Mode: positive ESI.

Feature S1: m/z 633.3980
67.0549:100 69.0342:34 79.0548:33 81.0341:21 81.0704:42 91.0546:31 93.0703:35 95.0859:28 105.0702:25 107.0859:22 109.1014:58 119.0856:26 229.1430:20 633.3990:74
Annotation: By mass alone: 119.0856 C9H11+, 109.1014 C8H13+, 107.0859 C8H11+, 105.0702 C8H9+, 95.0859 C7H11+, 93.0703 C7H9+, 91.0546 C7H7+, 81.0704 C6H9+, 81.0341 C5H5O+, 79.0548 C6H7+. Collision energy 27.5.

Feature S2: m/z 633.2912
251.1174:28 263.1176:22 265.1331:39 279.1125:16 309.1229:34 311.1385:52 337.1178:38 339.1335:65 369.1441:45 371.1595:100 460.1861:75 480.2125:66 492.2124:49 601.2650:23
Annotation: No confident match or formula. Collision energy 27.5.

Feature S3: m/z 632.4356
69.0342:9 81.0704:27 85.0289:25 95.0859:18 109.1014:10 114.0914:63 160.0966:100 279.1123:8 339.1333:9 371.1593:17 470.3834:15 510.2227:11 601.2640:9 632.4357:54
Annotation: Mass differences fit C6H10O5 to 470.3834. By mass alone: 160.0966 C7H14NO3+, 114.0914 C6H12NO+, 109.1014 C8H13+, 95.0859 C7H11+, 85.0289 C4H5O2+, 81.0704 C6H9+. Collision energy 27.5.

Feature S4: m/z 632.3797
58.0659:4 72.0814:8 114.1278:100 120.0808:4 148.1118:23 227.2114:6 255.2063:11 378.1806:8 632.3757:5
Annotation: Tentatively CCC(C)C1NC(=O)C2C(CCN2C(=O)C(Cc2ccccc2)NC(=O)C(CC(C)C)N(C)C)Oc2ccc(cc2)C=CNC1=O or a related isomer (C36H49N5O5, [M+H]+). Class: Carboxylic acids and derivatives. (p = 0.51). Collision energy 27.5.
Peaks:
632.3757 C36H50N5O5+ (precursor)
378.1806 C22H24N3O3+
255.2063 C14H27N2O2+
227.2114 C13H27N2O+
148.1118 C10H14N+
120.0808 C8H10N+
114.1278 C7H16N+
72.0814 C4H10N+
58.0659 C3H8N+
Structure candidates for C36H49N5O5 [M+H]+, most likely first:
CCC(C)C(NC(=O)C(CC(C)C)N(C)C)C(=O)N1CCC2Oc3ccc(cc3)C=CNC(=O)C(Cc3ccccc3)NC(=O)C21, p=30%
CCC(C)C1NC(=O)C2C(CCN2C(=O)C(NC(=O)C(Cc2ccccc2)N(C)C)C(C)CC)Oc2ccc(cc2)C=CNC1=O, p=13%
CCC(C)C1NC(=O)C2C(CCN2C(=O)C(Cc2ccccc2)NC(=O)C(C(C)CC)N(C)C)Oc2ccc(cc2)C=CNC1=O, p=10%
CCC(C)C1NC(=O)C2C(CCN2C(=O)C(Cc2ccccc2)NC(=O)C(CC(C)C)N(C)C)Oc2ccc(cc2)C=CNC1=O, p=9%
CCC(C)C1NC(=O)C2C(CCN2C(=O)C(Cc2ccccc2)NC(=O)C(CC(C)C)N(C)C)Oc2cccc(c2)C=CNC1=O (in silico), p=4%
something else, p=34%

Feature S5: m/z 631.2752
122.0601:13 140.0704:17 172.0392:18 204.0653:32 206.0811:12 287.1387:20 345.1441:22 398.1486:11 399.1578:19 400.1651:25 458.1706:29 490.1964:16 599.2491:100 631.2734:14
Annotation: Tentatively C=CC1=C(C)C(=Cc2[nH]c(C3c4[nH]c(CC5NC(=O)C(C)=C5CCO)c(C)c4C(=O)C3C(=O)OC)c(CCC(=O)O)c2C)NC1=O or a related isomer (C34H38N4O8, [M+H]+). Class: Tetrapyrroles and derivatives. (p = 0.51). Collision energy 27.5.
Peaks:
631.2734 C34H39N4O8+ (precursor)
599.2491 C33H35N4O7+ loss of CH4O
490.1964 C27H28N3O6+ loss of C7H11NO2
458.1706 C26H24N3O5+ loss of C8H15NO3
400.1651 C24H22N3O3+
399.1578 C24H21N3O3+•
398.1486 C21H22N2O6+•
345.1441 C18H21N2O5+
287.1387 C16H19N2O3+
206.0811 C11H12NO3+
204.0653 C11H10NO3+
172.0392 C10H6NO2+
140.0704 C7H10NO2+
122.0601 C7H8NO+
Structure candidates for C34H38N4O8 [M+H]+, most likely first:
C=CC1=C(C)C(=Cc2[nH]c(C3c4[nH]c(CC5NC(=O)C(C)=C5CCO)c(C)c4C(=O)C3C(=O)OC)c(CCC(=O)O)c2C)NC1=O, p=38%
C=CC1=C(C)C(c2[nH]c(C3c4[nH]c(Cc5[nH]c(C=O)c(C)c5CCO)c(C)c4C(=O)C3C(=O)OC)c(CCC(=O)O)c2C)NC1=O, p=6%
something else, p=56%

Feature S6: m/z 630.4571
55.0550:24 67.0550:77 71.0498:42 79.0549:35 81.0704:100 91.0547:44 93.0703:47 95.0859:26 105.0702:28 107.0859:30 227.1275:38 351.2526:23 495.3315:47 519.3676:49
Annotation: Tentative composition C34H64NO9+. (p = 0.63). Collision energy 27.5.
Peaks:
519.3676 C31H51O6+ loss of C3H13NO3
351.2526 C21H35O4+
227.1275 C12H19O4+
107.0859 C8H11+
105.0702 C8H9+
95.0859 C7H11+
93.0703 C7H9+
91.0547 C7H7+
81.0704 C6H9+
79.0549 C6H7+
71.0498 C4H7O+
67.0550 C5H7+
55.0550 C4H7+

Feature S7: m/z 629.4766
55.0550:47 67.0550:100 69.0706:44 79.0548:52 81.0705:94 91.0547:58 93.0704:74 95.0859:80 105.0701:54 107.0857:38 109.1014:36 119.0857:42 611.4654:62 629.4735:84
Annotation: By mass alone: 119.0857 C9H11+, 109.1014 C8H13+, 107.0857 C8H11+, 105.0701 C8H9+, 95.0859 C7H11+, 93.0704 C7H9+, 91.0547 C7H7+, 81.0705 C6H9+, 79.0548 C6H7+. Collision energy 27.5.

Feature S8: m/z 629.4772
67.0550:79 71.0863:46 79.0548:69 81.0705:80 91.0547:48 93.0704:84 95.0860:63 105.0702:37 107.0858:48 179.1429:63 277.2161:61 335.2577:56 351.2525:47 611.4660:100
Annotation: Tentative composition C39H65O6+. Collision energy 27.5.
Peaks:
611.4660 C39H63O5+ loss of H2O
351.2525 C21H35O4+
335.2577 C21H35O3+
277.2161 C18H29O2+
179.1429 C12H19O+
107.0858 C8H11+
105.0702 C8H9+
95.0860 C7H11+
93.0704 C7H9+
91.0547 C7H7+
81.0705 C6H9+
79.0548 C6H7+
71.0863 C5H11+
67.0550 C5H7+

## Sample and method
Source given for the study: Ziziphus jujuba
Mass spectrometer: Q Exactive
Title: Reference metabolome of Ziziphus jujuba, several tissues, redundant spectra removed
